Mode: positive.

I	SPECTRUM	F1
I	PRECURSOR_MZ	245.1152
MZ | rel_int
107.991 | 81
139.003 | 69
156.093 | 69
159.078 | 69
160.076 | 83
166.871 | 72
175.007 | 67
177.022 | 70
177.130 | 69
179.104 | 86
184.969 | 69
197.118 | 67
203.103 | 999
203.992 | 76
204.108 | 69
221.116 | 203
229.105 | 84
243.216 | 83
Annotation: Ion formula probably C15H17O3+. This scan alone may not settle the call. Some main peaks are unassigned, so the spectrum may be mixed. It comes off at 3.4 min.

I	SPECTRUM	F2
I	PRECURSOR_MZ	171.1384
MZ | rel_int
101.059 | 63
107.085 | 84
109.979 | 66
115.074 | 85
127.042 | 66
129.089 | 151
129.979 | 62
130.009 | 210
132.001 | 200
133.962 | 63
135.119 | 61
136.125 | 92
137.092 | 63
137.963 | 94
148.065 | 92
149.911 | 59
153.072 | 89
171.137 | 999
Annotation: Ion formula probably C10H19O2+. It comes off at 4.5 min.

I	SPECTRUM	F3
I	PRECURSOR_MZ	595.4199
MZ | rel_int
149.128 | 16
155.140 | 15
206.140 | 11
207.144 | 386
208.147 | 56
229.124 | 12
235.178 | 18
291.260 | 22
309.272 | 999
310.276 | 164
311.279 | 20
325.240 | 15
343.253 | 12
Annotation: Ion formula probably C32H60NaO8+. This scan alone may not settle the call. Some main peaks are unassigned, so the spectrum may be mixed. It comes off at 5.5 min.

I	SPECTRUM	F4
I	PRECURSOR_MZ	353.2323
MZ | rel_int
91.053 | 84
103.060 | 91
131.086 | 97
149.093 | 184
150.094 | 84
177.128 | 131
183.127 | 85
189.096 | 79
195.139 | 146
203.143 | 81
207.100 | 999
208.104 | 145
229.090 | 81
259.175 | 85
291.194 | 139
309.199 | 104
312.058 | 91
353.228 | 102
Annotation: Ion formula probably C20H33O5+. Estimated probability 0.86. It comes off at 5.7 min.
Peaks: m/z 91.053 C7H7+ | m/z 131.086 C10H11+ | m/z 177.128 C12H17O+ | m/z 195.139 C12H19O2+ | m/z 203.143 C14H19O+ | m/z 207.100 C12H15O3+ | m/z 291.194 C18H27O3+

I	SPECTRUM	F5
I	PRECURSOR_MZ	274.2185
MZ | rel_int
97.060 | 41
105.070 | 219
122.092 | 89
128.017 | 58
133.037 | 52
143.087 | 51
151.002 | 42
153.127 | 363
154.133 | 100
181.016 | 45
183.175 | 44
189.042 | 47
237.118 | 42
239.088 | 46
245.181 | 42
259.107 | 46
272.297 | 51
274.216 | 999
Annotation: Ion formula probably C18H28NO+. It comes off at 6.5 min.

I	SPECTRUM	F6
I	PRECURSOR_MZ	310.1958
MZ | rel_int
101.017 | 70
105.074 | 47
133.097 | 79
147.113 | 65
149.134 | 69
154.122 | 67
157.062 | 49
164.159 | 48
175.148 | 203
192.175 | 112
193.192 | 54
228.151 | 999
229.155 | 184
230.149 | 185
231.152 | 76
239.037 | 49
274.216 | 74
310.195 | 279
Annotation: [M+H]+ of C18H28ClNO; probably Janthielamide, CC(C)=CC(=O)NCCC(C)C=CCC(C)C=CC=CCl or a near isomer. Likely class: Fatty Acyls. Estimated probability 0.75. It comes off at 6.7 min.
Peaks: m/z 101.017 C5H6Cl+ | m/z 149.134 C11H17+ | m/z 154.122 C9H16NO+ | m/z 175.148 C13H19+ | m/z 192.175 C13H22N+ | m/z 228.151 C13H23ClN+ | m/z 274.216 C18H28NO+ | m/z 310.195 precursor
Ranked candidates for C18H28ClNO [M+H]+: Janthielamide, CC(C)=CC(=O)NCCC(C)C=CCC(C)C=CC=CCl, p=75% | none of these, p=25%

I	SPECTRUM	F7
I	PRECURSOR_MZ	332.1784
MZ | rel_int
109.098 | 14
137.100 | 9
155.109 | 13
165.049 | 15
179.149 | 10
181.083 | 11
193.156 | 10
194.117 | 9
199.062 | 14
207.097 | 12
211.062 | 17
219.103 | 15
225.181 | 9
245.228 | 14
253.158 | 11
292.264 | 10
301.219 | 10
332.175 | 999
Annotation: Composition C18H28ClNNaO+; not identified further. This ion alone may not settle the call. It comes off at 6.7 min.

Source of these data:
Species: Cyanobacteria
MS platform: maXis
Study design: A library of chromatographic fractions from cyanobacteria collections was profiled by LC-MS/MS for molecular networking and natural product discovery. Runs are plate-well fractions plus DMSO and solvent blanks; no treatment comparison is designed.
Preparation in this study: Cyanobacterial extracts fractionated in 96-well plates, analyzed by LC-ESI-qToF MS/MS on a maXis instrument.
Method: LC-ESI-qToF MS/MS, maXis
Dataset: Cyanobacteria
